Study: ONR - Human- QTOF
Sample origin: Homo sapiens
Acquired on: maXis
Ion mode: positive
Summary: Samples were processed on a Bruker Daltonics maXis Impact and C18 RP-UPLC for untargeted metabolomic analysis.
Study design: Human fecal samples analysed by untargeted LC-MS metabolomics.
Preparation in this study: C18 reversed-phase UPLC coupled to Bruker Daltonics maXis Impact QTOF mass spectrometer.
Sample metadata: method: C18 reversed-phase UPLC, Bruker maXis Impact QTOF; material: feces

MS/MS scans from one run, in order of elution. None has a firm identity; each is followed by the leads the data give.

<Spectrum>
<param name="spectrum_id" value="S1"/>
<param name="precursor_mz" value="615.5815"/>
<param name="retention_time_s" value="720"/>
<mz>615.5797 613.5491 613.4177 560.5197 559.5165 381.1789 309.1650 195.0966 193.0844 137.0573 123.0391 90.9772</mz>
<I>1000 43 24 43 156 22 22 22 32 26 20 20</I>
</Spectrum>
Composition C38H76N2NaO2+; not identified further. Another ion of the same compound would help confirm this.

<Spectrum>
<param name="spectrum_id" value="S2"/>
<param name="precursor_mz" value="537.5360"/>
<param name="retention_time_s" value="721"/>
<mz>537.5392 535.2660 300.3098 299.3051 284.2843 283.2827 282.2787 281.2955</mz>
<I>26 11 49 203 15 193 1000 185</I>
<ann>"precursor" "" "" "C18H39N2O+" "" "" "C18H36NO+" "C18H37N2+"</ann>
</Spectrum>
Tentatively N-[2-(hexadecanoylamino)ethyl]hexadecanamide, CCCCCCCCCCCCCCCC(=O)NCCNC(=O)CCCCCCCCCCCCCCC or a related isomer (C34H68N2O2, [M+H]+).
Chance of each structure for C34H68N2O2 [M+H]+: N-[2-(hexadecanoylamino)ethyl]hexadecanamide, CCCCCCCCCCCCCCCC(=O)NCCNC(=O)CCCCCCCCCCCCCCC 0.68 | something else 0.32

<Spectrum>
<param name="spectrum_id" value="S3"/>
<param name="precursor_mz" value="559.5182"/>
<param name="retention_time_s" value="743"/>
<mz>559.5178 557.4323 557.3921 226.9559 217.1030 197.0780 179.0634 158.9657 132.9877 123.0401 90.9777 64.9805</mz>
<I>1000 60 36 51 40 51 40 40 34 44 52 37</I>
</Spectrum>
Likely inorganic or metal-containing ion. A better scan would help confirm this.

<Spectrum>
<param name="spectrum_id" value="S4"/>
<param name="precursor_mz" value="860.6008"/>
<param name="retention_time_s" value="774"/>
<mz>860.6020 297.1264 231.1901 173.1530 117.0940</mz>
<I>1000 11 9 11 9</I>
<ann>"precursor" "" "" "C10H21O2+" ""</ann>
</Spectrum>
Ion formula probably C46H87NO11P+.

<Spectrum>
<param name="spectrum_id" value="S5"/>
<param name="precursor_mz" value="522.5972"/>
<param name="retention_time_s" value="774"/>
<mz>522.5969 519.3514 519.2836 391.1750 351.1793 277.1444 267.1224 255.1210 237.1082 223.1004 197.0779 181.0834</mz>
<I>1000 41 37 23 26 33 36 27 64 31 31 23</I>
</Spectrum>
Ion formula probably C36H76N+.

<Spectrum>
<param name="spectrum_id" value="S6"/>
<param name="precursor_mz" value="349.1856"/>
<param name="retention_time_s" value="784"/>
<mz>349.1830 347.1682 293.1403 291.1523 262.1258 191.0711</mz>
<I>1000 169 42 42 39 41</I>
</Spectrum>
Formula candidates: C16H29O8+ (score 0.45, explains 67%).

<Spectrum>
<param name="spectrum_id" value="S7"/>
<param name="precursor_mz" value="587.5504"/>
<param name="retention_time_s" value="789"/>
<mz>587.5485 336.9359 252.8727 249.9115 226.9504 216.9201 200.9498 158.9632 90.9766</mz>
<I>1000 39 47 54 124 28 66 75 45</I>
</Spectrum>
Likely inorganic or metal-containing ion.

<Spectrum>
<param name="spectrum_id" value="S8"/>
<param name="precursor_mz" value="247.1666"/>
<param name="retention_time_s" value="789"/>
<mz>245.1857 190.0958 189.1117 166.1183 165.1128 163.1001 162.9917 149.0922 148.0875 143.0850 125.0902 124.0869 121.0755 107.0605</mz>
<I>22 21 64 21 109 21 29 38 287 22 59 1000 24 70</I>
<ann>"" "" "" "" "C8H13N4+" "" "" "" "C8H10N3+" "" "" "C6H10N3+" "" "C6H7N2+"</ann>
</Spectrum>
Ion formula probably C12H19N6+.

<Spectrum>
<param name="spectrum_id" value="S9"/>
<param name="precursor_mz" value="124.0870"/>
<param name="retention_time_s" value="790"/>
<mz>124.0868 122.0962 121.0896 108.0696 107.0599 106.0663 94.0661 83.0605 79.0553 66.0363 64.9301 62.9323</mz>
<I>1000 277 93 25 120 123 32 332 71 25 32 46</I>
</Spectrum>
Composition C6H10N3+; not identified further.

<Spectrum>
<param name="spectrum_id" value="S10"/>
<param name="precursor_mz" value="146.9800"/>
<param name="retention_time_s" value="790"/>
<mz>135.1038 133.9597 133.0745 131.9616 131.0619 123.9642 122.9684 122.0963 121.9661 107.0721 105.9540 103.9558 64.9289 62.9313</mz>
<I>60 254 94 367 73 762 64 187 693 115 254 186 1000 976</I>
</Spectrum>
Likely inorganic or metal-containing ion.

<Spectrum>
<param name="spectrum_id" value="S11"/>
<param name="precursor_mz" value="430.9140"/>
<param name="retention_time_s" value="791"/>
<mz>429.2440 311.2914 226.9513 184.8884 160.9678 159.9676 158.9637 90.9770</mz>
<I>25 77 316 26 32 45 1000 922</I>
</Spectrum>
Likely inorganic or metal-containing ion.

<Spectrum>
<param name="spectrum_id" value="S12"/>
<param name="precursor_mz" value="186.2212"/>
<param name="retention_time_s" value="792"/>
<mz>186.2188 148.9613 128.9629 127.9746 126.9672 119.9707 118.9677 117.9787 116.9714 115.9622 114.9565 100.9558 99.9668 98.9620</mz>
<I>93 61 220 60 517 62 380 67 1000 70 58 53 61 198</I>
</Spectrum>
Ion formula probably C12H28N+. The call may need more than this one scan. Much of the strong signal is not assigned to this ion.

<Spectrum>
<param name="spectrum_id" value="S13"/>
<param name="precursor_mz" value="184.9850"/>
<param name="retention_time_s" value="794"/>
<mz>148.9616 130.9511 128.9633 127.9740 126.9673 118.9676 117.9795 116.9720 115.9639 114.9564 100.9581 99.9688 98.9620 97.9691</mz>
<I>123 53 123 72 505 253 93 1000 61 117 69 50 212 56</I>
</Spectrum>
Likely inorganic or metal-containing ion.

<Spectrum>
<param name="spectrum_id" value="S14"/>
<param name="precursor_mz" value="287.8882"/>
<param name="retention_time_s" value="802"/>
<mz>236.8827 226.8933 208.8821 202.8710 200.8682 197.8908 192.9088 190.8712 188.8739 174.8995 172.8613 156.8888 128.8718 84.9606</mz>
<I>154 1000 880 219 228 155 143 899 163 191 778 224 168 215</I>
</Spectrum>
Likely inorganic or metal-containing ion.

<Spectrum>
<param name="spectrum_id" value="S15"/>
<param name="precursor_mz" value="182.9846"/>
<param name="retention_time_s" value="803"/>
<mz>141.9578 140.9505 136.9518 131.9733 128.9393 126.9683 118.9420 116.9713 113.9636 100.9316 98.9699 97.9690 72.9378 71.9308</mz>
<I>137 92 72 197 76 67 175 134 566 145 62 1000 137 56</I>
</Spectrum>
Likely inorganic or metal-containing ion.
